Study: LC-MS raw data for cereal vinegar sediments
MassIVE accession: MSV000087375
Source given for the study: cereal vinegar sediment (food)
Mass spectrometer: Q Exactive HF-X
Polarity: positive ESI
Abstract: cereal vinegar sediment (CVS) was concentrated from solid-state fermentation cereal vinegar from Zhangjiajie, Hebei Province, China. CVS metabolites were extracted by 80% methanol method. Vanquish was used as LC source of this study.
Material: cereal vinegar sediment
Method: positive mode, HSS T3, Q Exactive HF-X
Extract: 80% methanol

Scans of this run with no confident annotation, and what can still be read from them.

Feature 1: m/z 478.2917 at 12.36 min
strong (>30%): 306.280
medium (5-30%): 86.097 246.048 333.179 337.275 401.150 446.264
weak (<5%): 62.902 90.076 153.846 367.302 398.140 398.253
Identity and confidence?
Tentatively GP-NAE 18:2, CCCCCC=CCC=CCCCCCCCC(=O)NCCOP(=O)(O)OCC(O)CO or a related isomer (C23H44NO7P, [M+H]+). A better scan would help confirm this.
Possible structures for C23H44NO7P [M+H]+ (probability): GP-NAE 18:2, CCCCCC=CCC=CCCCCCCCC(=O)NCCOP(=O)(O)OCC(O)CO (0.53); something else (0.47)

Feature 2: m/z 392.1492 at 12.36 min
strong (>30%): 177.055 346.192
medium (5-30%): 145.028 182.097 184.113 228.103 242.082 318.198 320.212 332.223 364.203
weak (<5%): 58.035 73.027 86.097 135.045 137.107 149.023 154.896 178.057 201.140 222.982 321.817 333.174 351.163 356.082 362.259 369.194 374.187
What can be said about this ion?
Fragment formulas: 228.103 C14H14NO2+, 184.113 C13H14N+, 182.097 C13H12N+, 177.055 C10H9O3+. Ion C23H22NO5+, likely [M+H]+ of C23H21NO5; structure open.

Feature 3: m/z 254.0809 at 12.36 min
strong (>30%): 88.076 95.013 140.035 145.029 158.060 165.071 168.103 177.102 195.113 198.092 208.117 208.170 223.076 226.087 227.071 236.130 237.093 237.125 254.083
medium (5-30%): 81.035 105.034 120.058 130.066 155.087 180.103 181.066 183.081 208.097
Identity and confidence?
Neutral losses: HCN to 227.071, CO to 226.087. Small ions: 155.087 C12H11+, 140.035 C6H6NO3+, 130.066 C9H8N+, 95.013 C5H3O2+, 88.076 C4H10NO+. Possible markers: 130.066 (indole methylene).

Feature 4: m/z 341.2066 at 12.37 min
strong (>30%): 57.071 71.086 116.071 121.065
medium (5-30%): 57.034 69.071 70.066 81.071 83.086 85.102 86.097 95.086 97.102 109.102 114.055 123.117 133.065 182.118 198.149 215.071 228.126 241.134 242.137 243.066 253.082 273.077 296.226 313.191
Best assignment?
Ion formula probably C17H29N2O5+. Another ion of the same compound would help confirm this.

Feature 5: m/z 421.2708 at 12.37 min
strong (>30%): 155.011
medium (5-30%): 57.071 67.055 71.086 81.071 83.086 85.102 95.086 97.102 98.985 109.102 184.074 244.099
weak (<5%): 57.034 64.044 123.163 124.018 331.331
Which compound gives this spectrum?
Ion formula probably C21H42O6P+.
Possible structures for C21H41O6P [M+H]+ (probability): CPA(18:0/0:0), CCCCCCCCCCCCCCCCCC(=O)OCC1COP(=O)(O)O1 (0.24); something else (0.76)

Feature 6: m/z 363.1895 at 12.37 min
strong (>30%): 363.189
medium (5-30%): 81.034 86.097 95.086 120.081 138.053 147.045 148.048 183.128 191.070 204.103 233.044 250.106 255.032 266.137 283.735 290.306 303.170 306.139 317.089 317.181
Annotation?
Ion formula probably C17H28N2NaO5+. A better scan would help confirm this.
Possible structures for C17H28N2O5 [M+Na]+ (probability): Perindoprilat, CCCC(NC(C)C(=O)N1C(C(=O)O)CC2CCCCC21)C(=O)O (0.09); CC(NC(CC1CCCCC1)C(=O)O)C(=O)N1CCCC1C(=O)O (0.03); something else (0.88)

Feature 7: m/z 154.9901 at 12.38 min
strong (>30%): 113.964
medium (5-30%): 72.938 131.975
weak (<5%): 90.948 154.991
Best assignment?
Likely inorganic or metal-containing ion.

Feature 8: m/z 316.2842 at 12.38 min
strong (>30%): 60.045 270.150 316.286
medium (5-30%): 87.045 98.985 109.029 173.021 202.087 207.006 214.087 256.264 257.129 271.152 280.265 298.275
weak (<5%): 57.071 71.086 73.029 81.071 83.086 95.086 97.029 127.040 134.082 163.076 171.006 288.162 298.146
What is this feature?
Ion formula probably C18H38NO3+. Another ion of the same compound would help confirm this. Some main peaks are unassigned, so the spectrum may be mixed.

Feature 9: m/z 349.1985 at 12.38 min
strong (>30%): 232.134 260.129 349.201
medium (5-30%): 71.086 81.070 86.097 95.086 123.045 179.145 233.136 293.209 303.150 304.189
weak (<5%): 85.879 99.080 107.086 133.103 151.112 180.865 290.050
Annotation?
Ion formula probably C18H30NaO5+. The call may need more than this one scan. Some main peaks are unassigned, so the spectrum may be mixed.

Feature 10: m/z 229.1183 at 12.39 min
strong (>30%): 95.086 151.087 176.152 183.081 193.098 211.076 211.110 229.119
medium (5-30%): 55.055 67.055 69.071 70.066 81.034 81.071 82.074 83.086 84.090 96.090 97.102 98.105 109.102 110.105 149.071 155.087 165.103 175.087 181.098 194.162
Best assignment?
Ion formula probably C10H17N2O4+.

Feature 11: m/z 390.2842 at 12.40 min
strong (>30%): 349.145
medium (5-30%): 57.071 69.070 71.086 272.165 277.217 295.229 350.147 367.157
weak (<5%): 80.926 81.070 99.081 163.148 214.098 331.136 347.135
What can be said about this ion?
Small ions: 71.086 C5H11+, 69.070 C5H9+, 57.071 C4H9+.

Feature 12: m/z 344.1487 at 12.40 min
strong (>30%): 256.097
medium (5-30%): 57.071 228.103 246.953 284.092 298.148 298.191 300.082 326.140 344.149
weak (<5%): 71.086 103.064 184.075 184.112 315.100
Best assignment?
Ion formula probably C19H22NO5+. Another ion of the same compound would help confirm this.

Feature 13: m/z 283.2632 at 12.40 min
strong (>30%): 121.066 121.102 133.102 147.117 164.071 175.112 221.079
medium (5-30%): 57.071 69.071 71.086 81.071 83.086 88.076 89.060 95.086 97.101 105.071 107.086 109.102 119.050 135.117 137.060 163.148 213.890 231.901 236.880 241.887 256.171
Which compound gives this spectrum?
Main product ions: 147.117 C11H15+, 121.102 C9H13+. Ion formula C18H35O2+; adduct and structure open.

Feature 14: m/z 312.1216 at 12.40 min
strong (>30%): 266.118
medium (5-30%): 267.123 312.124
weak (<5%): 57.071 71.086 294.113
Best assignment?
Ion formula probably C16H19NNaO4+. Another ion of the same compound would help confirm this.

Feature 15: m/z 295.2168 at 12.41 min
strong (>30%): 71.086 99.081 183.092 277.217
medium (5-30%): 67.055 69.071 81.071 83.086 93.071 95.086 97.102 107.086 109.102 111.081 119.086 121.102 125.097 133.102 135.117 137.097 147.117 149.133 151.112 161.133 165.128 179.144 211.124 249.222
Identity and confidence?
Small ions: 95.086 C7H11+, 93.071 C7H9+, 81.071 C6H9+, 71.086 C5H11+, 67.055 C5H7+.

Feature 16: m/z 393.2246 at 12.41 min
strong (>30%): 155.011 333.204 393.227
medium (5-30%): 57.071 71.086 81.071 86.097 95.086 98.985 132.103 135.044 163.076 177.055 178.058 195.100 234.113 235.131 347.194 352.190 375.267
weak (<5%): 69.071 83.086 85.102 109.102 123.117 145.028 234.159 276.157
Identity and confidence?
Small ions: 132.103 C6H14NO2+, 95.086 C7H11+, 86.097 C5H12N+, 71.086 C5H11+, 57.071 C4H9+. Possible markers: 86.097 (leucine or isoleucine immonium).

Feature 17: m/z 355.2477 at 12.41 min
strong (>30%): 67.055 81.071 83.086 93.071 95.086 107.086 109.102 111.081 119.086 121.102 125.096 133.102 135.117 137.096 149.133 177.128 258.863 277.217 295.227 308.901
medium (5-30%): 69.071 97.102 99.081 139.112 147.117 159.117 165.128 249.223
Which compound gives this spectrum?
Ion C20H35O5+, likely [M+H]+ of C20H34O5; structure open.

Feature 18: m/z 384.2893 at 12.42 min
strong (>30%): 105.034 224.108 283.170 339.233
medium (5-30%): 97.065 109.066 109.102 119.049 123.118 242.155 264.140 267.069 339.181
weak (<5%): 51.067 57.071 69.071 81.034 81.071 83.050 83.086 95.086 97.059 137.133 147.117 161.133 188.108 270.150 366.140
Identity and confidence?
Formula candidates: C25H38NO2+ (score 0.82, explains 77%). Neutral losses: C2H7N to 339.233. Small ions: 123.118 C9H15+, 109.102 C8H13+, 109.066 C7H9O+, 97.065 C6H9O+.

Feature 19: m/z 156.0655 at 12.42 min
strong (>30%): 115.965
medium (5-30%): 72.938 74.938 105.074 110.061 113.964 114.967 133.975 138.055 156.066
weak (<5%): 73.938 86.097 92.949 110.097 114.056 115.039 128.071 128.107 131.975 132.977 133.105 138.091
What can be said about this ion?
Ion formula probably C7H10NO3+. The call may need more than this one scan. Some main peaks are unassigned, so the spectrum may be mixed.
